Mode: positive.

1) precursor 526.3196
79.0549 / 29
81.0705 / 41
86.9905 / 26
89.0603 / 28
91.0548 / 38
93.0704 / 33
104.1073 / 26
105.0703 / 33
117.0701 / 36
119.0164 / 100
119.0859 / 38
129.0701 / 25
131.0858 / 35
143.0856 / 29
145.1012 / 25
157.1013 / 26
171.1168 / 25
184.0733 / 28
Peaks explained: 131.0858 C10H11+, 119.0859 C9H11+, 119.0164 C4H7O2S+, 117.0701 C9H9+, 91.0548 C7H7+, 81.0705 C6H9+. Best ion formula, uncertain: C28H48NO6S+. tR 10.9 min.

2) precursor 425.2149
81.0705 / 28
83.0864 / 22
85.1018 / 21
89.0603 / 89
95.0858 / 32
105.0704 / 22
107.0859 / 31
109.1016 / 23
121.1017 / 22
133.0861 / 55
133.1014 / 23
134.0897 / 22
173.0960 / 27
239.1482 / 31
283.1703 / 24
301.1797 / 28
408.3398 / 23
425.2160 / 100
Ion C20H34NaO8+, likely [M+Na]+ of C20H34O8; structure open. A better scan would help confirm this. tR 10.8 min.

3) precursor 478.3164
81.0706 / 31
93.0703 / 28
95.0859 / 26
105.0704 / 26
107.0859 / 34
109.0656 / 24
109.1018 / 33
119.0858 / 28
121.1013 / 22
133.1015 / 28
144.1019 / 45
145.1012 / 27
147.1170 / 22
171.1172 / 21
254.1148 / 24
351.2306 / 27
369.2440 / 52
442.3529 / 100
Best ion formula, uncertain: C27H44NO6+. tR 10.7 min.

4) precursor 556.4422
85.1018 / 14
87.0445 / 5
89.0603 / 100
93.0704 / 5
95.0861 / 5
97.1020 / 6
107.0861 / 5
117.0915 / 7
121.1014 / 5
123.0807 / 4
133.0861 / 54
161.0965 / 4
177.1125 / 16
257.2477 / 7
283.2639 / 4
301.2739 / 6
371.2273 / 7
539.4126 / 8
Fragments: 257.2477 C16H33O2+, 177.1125 C8H17O4+, 133.0861 C6H13O3+, 117.0915 C6H13O2+, 89.0603 C4H9O2+, 85.1018 C6H13+. [M+NH4]+ of C28H58O9; a weak lead is Octaethylene glycol monododecyl ether, CCCCCCCCCCCCOCCOCCOCCOCCOCCOCCOCCOCCO or something close to it. Likely class: Organooxygen compounds. tR 10.8 min.
Possible structures for C28H58O9 [M+NH4]+ (probability): Octaethylene glycol monododecyl ether, CCCCCCCCCCCCOCCOCCOCCOCCOCCOCCOCCOCCO, p=55%; none of these, p=45%

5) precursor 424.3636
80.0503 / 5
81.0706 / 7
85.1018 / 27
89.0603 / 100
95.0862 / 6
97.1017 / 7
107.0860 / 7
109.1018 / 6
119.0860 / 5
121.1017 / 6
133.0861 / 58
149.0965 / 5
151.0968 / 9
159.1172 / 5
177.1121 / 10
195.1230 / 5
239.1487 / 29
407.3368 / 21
Fragment formulas: 151.0968 C6H15O4+, 85.1018 C6H13+. [M+NH4]+ of C22H46O6; a weak lead is Laureth-5, CCCCCCCCCCCCOCCOCCOCCOCCOCCO or something close to it. Likely class: Organooxygen compounds. tR 10.8 min.
Possible structures for C22H46O6 [M+NH4]+ (probability): Laureth-5, CCCCCCCCCCCCOCCOCCOCCOCCOCCO, p=64%; none of these, p=36%

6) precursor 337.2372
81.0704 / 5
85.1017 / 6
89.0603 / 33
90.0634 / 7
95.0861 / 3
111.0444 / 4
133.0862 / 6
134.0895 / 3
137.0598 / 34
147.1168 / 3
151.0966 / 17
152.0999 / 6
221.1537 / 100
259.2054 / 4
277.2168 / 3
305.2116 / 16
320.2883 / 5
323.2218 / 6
Peaks explained: 323.2218 C19H31O4+, 305.2116 C19H29O3+, 221.1537 C14H21O2+, 151.0966 C6H15O4+, 137.0598 C8H9O2+, 85.1017 C6H13+. Ion C20H33O4+, likely [M+H]+ of C20H32O4; structure open. tR 10.9 min.

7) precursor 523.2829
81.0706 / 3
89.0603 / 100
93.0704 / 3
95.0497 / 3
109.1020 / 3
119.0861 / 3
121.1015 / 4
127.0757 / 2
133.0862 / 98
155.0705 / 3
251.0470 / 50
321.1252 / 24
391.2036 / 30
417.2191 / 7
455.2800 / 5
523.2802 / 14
Low-mass fragments fit 133.0862 C6H13O3+, 89.0603 C4H9O2+. Possible markers: 133.0862 (polyethylene glycol unit), 89.0603 (polyethylene glycol unit). tR 10.8 min.

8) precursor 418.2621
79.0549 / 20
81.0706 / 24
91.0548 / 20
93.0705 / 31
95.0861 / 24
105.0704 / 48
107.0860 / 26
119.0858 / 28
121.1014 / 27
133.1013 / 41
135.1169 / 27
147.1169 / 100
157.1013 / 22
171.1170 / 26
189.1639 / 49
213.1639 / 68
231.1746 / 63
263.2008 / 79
Candidate ion formulas, none certain: C21H40NO5S+, score 0.58; C24H37ClN3O+, score 0.15. Top candidate: [M+H]+ of C21H39NO5S. Under C21H40NO5S+: peaks explained: 263.2008 C17H27O2+, 147.1169 C11H15+. tR 10.8 min.

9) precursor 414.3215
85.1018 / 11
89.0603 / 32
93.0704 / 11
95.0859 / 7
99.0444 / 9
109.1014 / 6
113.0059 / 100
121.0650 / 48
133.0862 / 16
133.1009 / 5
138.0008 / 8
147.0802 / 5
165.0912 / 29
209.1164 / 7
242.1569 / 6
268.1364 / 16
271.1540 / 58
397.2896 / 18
Peaks explained: 271.1540 C14H23O5+, 165.0912 C10H13O2+, 121.0650 C8H9O+, 93.0704 C7H9+. Ion C23H44NO5+, likely [M+NH4]+ of C23H40O5; structure open. tR 10.7 min.

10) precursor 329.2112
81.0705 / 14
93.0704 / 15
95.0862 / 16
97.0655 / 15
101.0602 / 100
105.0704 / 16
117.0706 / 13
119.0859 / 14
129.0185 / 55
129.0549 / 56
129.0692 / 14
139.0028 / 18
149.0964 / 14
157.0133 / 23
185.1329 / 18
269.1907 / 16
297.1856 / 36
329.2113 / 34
A weak lead: FA 20:7;O methyl ester, C21H28O3, [M+H]+. tR 10.8 min.

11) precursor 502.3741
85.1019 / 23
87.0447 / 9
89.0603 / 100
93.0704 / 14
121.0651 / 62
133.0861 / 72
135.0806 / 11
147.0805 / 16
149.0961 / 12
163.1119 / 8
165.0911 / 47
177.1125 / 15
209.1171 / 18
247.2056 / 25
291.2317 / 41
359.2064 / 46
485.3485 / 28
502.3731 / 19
Peaks explained: 485.3485 C27H49O7+, 165.0911 C10H13O2+, 121.0651 C8H9O+. [M+NH4]+ of C27H48O7; a weak lead is CCCCCCCCCc1ccc(OCCOCCOCCOCCOCCOCCO)cc1 or something close to it. Likely class: Benzene and substituted derivatives. tR 10.7 min.
Possible structures for C27H48O7 [M+NH4]+ (probability): CCCCCCC(C)(C)c1ccc(OCCOCCOCCOCCOCCOCCO)cc1, p=21%; CCCCCCCCCc1ccc(OCCOCCOCCOCCOCCOCCO)cc1, p=14%; none of these, p=65%

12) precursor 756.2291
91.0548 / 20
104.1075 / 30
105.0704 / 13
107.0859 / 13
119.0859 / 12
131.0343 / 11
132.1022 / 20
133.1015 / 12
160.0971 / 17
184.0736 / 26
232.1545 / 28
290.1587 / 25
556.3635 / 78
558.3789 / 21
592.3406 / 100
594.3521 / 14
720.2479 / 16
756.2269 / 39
Low-mass fragments fit 160.0971 C7H14NO3+, 133.1015 C10H13+, 132.1022 C6H14NO2+, 119.0859 C9H11+, 107.0859 C8H11+, 105.0704 C8H9+, 104.1075 C5H14NO+, 91.0548 C7H7+. Possible markers: 104.1075 (choline), 91.0548 (benzyl or tropylium). tR 10.7 min.

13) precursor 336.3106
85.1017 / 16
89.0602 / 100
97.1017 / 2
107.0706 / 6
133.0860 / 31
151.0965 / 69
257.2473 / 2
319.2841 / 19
Fragments: 151.0965 C6H15O4+, 85.1017 C6H13+. [M+NH4]+ of C18H38O4; probably Triethylene Glycol Monododecyl Ether, CCCCCCCCCCCCOCCOCCOCCO or a near isomer. Likely class: Organooxygen compounds. tR 10.9 min.
Possible structures for C18H38O4 [M+NH4]+ (probability): Triethylene Glycol Monododecyl Ether, CCCCCCCCCCCCOCCOCCOCCO, p=72%; 2-[2-[2-(10-methylundecoxy)ethoxy]ethoxy]ethanol, CC(C)CCCCCCCCCOCCOCCOCCO, p=6%; 2-[2-[2-(3-methylundecoxy)ethoxy]ethoxy]ethanol, CCCCCCCCC(C)CCOCCOCCOCCO, p=5%; 2-[2-[2-(9-methylundecoxy)ethoxy]ethoxy]ethanol, CCC(C)CCCCCCCCOCCOCCOCCO, p=4%; 2-[2-[2-(5-methylundecoxy)ethoxy]ethoxy]ethanol, CCCCCCC(C)CCCCOCCOCCOCCO, p=3%; none of these, p=10%

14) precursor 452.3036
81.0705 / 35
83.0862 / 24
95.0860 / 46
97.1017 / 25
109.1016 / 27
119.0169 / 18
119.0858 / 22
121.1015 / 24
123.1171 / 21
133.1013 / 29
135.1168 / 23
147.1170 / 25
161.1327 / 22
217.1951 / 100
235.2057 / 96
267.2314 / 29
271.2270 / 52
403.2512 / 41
Peaks explained: 271.2270 C16H31O3+, 235.2057 C16H27O+, 217.1951 C16H25+, 133.1013 C10H13+, 95.0860 C7H11+, 81.0705 C6H9+. Ion C22H46NO6S+, likely [M+NH4]+ of C22H42O6S; structure open. tR 10.9 min.

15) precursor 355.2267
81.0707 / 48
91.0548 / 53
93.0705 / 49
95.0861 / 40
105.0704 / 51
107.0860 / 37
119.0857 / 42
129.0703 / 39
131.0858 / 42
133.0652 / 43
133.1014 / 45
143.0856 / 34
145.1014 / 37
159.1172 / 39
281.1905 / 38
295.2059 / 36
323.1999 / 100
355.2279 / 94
The ion is C23H31O3+. tR 10.8 min.

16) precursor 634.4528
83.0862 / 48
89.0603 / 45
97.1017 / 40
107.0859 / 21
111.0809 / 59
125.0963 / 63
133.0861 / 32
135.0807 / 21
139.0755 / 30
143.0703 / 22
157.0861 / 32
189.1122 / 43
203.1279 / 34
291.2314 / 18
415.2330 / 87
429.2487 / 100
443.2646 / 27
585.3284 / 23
Main product ions: 125.0963 C8H13O+, 111.0809 C7H11O+, 83.0862 C6H11+. Ion C33H64NO10+, likely [M+NH4]+ of C33H60O10; structure open. tR 10.6 min.

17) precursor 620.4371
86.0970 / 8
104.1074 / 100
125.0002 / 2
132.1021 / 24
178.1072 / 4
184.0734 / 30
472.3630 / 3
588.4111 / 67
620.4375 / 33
Candidate ion formulas, none certain: C32H62NO10+, score 0.70. Low-mass fragments fit 132.1021 C6H14NO2+, 104.1074 C5H14NO+, 86.0970 C5H12N+. Possible markers: 104.1074 (choline). tR 10.6 min.

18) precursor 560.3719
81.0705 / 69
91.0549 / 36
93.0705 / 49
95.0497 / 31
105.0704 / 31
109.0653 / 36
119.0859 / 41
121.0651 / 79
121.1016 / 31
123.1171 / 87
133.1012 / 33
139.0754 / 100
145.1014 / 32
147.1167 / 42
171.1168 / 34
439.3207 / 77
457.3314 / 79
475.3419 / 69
Low-mass fragments fit 133.1012 C10H13+, 123.1171 C9H15+, 121.0651 C8H9O+, 119.0859 C9H11+, 109.0653 C7H9O+, 93.0705 C7H9+, 91.0549 C7H7+, 81.0705 C6H9+. Possible markers: 91.0549 (benzyl or tropylium). tR 10.7 min.

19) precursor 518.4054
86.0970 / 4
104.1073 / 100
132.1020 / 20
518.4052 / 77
Fragments: 132.1020 C6H14NO2+, 104.1073 C5H14NO+, 86.0970 C5H12N+. [M+H]+ of C28H55NO7; a weak lead is LDGCC 18:0, CCCCCCCCCCCCCCCCCC(=O)OCC(O)COC(OCC[N+](C)(C)C)C(=O)[O-] or something close to it. tR 10.7 min.
Possible structures for C28H55NO7 [M+H]+ (probability): LDGCC 18:0, CCCCCCCCCCCCCCCCCC(=O)OCC(O)COC(OCC[N+](C)(C)C)C(=O)[O-], p=61%; none of these, p=39%

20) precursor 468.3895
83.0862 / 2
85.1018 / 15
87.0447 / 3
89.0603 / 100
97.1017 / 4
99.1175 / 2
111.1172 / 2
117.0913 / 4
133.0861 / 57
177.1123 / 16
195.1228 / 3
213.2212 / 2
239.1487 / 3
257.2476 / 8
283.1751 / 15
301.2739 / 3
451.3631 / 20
Fragment formulas: 283.1751 C12H27O7+, 257.2476 C16H33O2+, 97.1017 C7H13+, 85.1018 C6H13+. Ion C24H54NO7+, likely [M+NH4]+ of C24H50O7; structure open. Likely class: Organooxygen compounds. tR 10.9 min.
Possible structures for C24H50O7 [M+NH4]+ (probability): Hexaethylene glycol monododecyl ether, CCCCCCCCCCCCOCCOCCOCCOCCOCCOCCO, p=34%; CCCCCCCCCCC(C)OCCOCCOCCOCCOCCOCCO (in silico), p=5%; none of these, p=61%

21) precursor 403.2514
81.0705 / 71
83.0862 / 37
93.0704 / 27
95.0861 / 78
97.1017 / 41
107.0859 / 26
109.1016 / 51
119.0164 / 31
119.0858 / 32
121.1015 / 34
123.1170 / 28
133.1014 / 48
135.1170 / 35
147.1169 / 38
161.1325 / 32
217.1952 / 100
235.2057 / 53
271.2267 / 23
Best ion formula, uncertain: C21H39O5S+. Another ion of the same compound would help confirm this. tR 10.8 min.

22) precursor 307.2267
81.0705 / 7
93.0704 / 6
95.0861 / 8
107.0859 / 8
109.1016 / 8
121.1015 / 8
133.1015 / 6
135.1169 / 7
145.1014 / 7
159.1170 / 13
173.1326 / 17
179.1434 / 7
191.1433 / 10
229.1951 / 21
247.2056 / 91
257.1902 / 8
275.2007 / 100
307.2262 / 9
Peaks explained: 275.2007 C18H27O2+, 247.2056 C17H27O+. Ion C19H31O3+, likely [M+H]+ of C19H30O3; structure open. tR 10.7 min.

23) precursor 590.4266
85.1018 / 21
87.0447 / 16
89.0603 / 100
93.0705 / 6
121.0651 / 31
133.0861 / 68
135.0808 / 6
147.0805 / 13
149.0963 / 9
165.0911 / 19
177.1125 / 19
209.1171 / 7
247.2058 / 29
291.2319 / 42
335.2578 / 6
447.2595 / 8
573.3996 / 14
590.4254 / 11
Fragments: 291.2319 C19H31O2+, 247.2058 C17H27O+, 121.0651 C8H9O+, 85.1018 C6H13+. [M+NH4]+ of C31H56O9; a weak lead is CCCCCCCCCc1ccc(OCCOCCOCCOCCOCCOCCOCCOCCO)cc1 or something close to it. Likely class: Phenol ethers. tR 10.6 min.
Possible structures for C31H56O9 [M+NH4]+ (probability): CCCCCCCCCc1ccc(OCCOCCOCCOCCOCCOCCOCCOCCO)cc1, p=30%; CCCCCCC(C)(C)c1ccc(OCCOCCOCCOCCOCCOCCOCCOCCO)cc1, p=20%; none of these, p=50%

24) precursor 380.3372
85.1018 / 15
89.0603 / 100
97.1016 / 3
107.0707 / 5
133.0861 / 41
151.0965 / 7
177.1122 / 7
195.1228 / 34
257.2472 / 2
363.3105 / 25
Fragments: 195.1228 C8H19O5+, 151.0965 C6H15O4+, 107.0707 C4H11O3+, 85.1018 C6H13+. [M+NH4]+ of C20H42O5; probably 3,6,9,12-Tetraoxatetracosan-1-ol, CCCCCCCCCCCCOCCOCCOCCOCCO or a near isomer. Likely class: Organooxygen compounds. tR 10.9 min.
Possible structures for C20H42O5 [M+NH4]+ (probability): 3,6,9,12-Tetraoxatetracosan-1-ol, CCCCCCCCCCCCOCCOCCOCCOCCO, p=83%; 2-[2-[2-[2-(3-methylundecoxy)ethoxy]ethoxy]ethoxy]ethanol, CCCCCCCCC(C)CCOCCOCCOCCOCCO, p=6%; none of these, p=11%

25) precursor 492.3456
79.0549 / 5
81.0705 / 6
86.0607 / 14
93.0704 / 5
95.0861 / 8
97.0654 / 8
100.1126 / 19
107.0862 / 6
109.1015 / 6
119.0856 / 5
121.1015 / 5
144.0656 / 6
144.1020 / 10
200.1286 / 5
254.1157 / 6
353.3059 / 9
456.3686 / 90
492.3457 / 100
Low-mass fragments fit 144.1020 C7H14NO2+, 144.0656 C6H10NO3+, 109.1015 C8H13+, 100.1126 C6H14N+, 97.0654 C6H9O+, 95.0861 C7H11+, 86.0607 C4H8NO+, 81.0705 C6H9+. tR 10.7 min.

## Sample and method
Source given for the study: environmental samples
Instrument: Q Exactive
Setting: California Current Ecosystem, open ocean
Extract: solid-phase extraction, PPL cartridge
Material: seawater dissolved organic matter
Data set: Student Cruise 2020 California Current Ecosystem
